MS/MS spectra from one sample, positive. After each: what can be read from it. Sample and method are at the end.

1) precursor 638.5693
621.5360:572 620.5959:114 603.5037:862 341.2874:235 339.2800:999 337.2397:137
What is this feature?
Reads as inorganic or metal-containing ion. Observed at 1406 s.

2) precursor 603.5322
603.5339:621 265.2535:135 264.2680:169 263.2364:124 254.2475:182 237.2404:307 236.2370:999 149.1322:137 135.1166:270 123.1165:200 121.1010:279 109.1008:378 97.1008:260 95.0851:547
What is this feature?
The ion is C39H71O4+. Class: Glycerolipids. Observed at 1408 s.
Fragment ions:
- m/z 603.5339 C39H71O4+ precursor
- m/z 263.2364 C18H31O+
- m/z 149.1322 C11H17+
- m/z 135.1166 C10H15+
- m/z 123.1165 C9H15+
- m/z 121.1010 C9H13+
- m/z 109.1008 C8H13+
- m/z 97.1008 C7H13+
- m/z 95.0851 C7H11+

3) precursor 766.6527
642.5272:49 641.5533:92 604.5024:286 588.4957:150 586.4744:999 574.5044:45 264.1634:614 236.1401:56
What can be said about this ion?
The ion is C46H88NO7+. A better scan would help confirm this. Much of the strong signal is not assigned to this ion. Observed at 1415 s.

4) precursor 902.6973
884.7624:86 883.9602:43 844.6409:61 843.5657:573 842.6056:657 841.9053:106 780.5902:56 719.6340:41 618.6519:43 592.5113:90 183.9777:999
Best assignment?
Best ion formula, uncertain: C54H97NO7P+. A better scan would help confirm this. Observed at 1417 s.

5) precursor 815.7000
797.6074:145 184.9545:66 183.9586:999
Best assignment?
Best ion formula, uncertain: C47H96N2O6P+. Much of the strong signal is not assigned to this ion. Observed at 1419 s.

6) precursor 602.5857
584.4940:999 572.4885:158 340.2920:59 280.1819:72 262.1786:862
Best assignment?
The ion is C40H76NO2+. A better scan would help confirm this. Much of the strong signal is not assigned to this ion. Observed at 1420 s.

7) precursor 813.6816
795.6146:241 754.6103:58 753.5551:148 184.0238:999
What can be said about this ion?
Best ion formula, uncertain: C47H94N2O6P+. Observed at 1421 s.

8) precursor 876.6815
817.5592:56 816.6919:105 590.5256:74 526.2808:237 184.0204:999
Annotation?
Best ion formula, uncertain: C52H95NO7P+. A better scan would help confirm this. Much of the strong signal is not assigned to this ion. Observed at 1422 s.

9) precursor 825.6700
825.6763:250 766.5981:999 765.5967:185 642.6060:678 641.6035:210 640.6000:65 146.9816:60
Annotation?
A weak lead: SM 41:1;O2, C46H93N2O6P, [M+Na]+. What was isolated is the M+2 isotope of that ion. Observed at 1426 s.

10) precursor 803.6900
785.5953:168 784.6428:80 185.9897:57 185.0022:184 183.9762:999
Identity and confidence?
Best ion formula, uncertain: C46H94N2O6P+. What was isolated is the M+2 isotope of that ion. Observed at 1433 s.

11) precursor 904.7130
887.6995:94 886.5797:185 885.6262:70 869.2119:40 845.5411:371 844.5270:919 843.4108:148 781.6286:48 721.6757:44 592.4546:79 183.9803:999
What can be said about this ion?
Best ion formula, uncertain: C54H99NO7P+. A better scan would help confirm this. Observed at 1434 s.

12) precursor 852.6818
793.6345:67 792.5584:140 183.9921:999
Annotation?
Best ion formula, uncertain: C50H95NO7P+. A better scan would help confirm this. Observed at 1436 s.
Fragment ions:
- m/z 183.9921 C7H5O4P+•

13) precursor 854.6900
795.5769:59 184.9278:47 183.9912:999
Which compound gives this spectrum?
Best ion formula, uncertain: C50H95NO7P+. What was isolated is the M+2 isotope of that ion. Observed at 1439 s.

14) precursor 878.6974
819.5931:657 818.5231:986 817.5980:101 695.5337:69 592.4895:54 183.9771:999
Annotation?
Best ion formula, uncertain: C52H97NO7P+. A better scan would help confirm this. Much of the strong signal is not assigned to this ion. Observed at 1443 s.

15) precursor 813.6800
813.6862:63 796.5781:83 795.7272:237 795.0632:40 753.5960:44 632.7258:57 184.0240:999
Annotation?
Best ion formula, uncertain: C47H94N2O6P+. A better scan would help confirm this. Observed at 1446 s.

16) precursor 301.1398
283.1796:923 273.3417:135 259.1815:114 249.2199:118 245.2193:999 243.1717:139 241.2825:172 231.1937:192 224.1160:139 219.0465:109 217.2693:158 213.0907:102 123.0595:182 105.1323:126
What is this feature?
The ion is C16H22NaO4+. Another ion of the same compound would help confirm this. Observed at 1446 s.

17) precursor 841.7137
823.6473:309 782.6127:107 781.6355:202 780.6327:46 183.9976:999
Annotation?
Best ion formula, uncertain: C49H98N2O6P+. A better scan would help confirm this. Much of the strong signal is not assigned to this ion. Observed at 1448 s.

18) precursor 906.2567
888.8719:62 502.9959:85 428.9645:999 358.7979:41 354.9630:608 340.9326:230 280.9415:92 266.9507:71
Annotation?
Reads as siloxane background ion. A better scan would help confirm this. Observed at 1450 s.

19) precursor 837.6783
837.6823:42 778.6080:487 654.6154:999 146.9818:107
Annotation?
Likely the lipid SM 42:1;O2 (C47H95N2O6P, [M+Na]+). Observed at 1454 s.
Fragment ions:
- m/z 837.6823 C47H95N2NaO6P+ precursor
- m/z 778.6080 C44H86NNaO6P+ (loss of C3H9N)
- m/z 146.9818 C2H5NaO4P+

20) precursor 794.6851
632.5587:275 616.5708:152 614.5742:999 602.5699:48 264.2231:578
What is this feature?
The ion is C48H92NO7+. A better scan would help confirm this. Observed at 1465 s.

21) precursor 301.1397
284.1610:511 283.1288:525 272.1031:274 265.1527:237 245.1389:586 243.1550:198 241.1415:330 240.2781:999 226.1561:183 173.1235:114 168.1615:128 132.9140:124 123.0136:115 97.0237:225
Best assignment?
The ion is C16H22NaO4+. Another ion of the same compound would help confirm this. Observed at 1470 s.

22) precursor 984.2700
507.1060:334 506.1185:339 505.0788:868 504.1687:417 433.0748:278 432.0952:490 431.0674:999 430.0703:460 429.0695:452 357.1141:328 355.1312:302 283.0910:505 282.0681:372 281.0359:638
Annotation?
Reads as siloxane background ion. A better scan would help confirm this. Observed at 1473 s.

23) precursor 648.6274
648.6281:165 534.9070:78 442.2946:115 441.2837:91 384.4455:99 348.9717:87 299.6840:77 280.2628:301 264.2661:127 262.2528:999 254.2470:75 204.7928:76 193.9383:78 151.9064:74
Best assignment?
Likely the lipid Cer 42:2;O2 (C42H81NO3, [M+H]+). Observed at 1474 s.
Fragment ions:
- m/z 648.6281 C42H82NO3+ precursor
- m/z 280.2628 C18H34NO+
- m/z 262.2528 C18H32N+
- m/z 254.2470 C16H32NO+

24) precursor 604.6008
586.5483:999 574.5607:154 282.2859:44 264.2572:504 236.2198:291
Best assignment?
The ion is C40H78NO2+. A better scan would help confirm this. Much of the strong signal is not assigned to this ion. Observed at 1476 s.

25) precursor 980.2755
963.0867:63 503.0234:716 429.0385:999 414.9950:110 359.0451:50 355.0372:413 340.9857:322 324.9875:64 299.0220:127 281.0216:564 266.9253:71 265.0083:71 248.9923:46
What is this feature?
Likely formula C45H51NO22 ([M+Na]+, ion C45H51NNaO22+). A better scan would help confirm this. Observed at 1481 s.
Fragment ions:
- m/z 414.9950 C9H12NaO17+
- m/z 340.9857 C8H7NO14+•
- m/z 324.9875 C5H9O16+
- m/z 299.0220 C6H12NaO12+

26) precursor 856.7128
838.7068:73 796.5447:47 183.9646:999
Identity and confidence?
Likely the lipid PC O-42:2 (C50H98NO7P, [M+H]+). A better scan would help confirm this. Observed at 1483 s.
Fragment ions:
- m/z 838.7068 C50H97NO6P+ (loss of H2O)
- m/z 183.9646 C2H3NO7P+

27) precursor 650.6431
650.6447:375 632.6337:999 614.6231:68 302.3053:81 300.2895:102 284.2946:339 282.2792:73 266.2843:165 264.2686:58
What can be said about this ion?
A weak lead: Cer 42:1;O2, C42H83NO3, [M+H]+. Observed at 1485 s.
Fragment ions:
- m/z 650.6447 C42H84NO3+ precursor
- m/z 632.6337 C42H82NO2+ (loss of H2O)
- m/z 614.6231 C42H80NO+ (loss of 2 H2O)
- m/z 302.3053 C18H40NO2+
- m/z 300.2895 C18H38NO2+
- m/z 284.2946 C18H38NO+
- m/z 282.2792 C18H36NO+
- m/z 266.2843 C18H36N+
- m/z 264.2686 C18H34N+

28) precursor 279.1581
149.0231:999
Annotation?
Likely formula C16H22O4 ([M+H]+, ion C16H23O4+). Class: Benzene and substituted derivatives. Observed at 1486 s.
Ranked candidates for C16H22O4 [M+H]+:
- Dibutyl phthalate, CCCCOC(=O)c1ccccc1C(=O)OCCCC (29%)
- Octyl hydrogen phthalate, CCCCCCCCOC(=O)c1ccccc1C(=O)O (7%)
- Diisobutyl phthalate, CC(C)COC(=O)c1ccccc1C(=O)OCC(C)C (7%)
- other (57%)
Fragment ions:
- m/z 149.0231 C8H5O3+ (loss of C8H18O)

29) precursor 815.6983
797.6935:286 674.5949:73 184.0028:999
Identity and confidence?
Best ion formula, uncertain: C47H96N2O6P+. A better scan would help confirm this. Observed at 1489 s.

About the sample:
Organism or sample type: Homo sapiens
Mass spectrometer: LTQ Velos ETD
Sample: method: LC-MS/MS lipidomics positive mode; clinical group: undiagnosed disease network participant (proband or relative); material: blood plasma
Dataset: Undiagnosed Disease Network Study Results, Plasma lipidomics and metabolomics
